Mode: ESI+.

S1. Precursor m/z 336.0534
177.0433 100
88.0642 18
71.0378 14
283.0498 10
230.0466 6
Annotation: Reads as metal adduct ion. Estimated probability 0.55. Observed at 22 s.

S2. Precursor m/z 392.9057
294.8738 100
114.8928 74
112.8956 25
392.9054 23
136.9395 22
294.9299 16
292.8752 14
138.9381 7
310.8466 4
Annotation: Reads as inorganic or metal-containing ion. Estimated probability 0.80. Observed at 24 s.

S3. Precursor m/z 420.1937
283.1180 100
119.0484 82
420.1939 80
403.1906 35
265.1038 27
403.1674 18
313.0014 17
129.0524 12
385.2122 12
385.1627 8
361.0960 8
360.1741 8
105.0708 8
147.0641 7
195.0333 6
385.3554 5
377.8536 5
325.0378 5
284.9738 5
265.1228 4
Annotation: Neutral losses: NH3 to 403.1674. Candidate ion formulas, none certain: C21H27FN3O5+ (score 0.77, explains 71%). If right, neutral C21H26FN3O5, [M+H]+. Assuming C21H27FN3O5+: fragments: 403.1674 C21H24FN2O5+, 265.1038 C18H14FO+, 119.0484 C8H7O+. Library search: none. Observed at 33 s.

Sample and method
Sample origin: Homo sapiens
Strain: Huh-7
Method: positive mode QTOF
Material: cultured liver cells
Title: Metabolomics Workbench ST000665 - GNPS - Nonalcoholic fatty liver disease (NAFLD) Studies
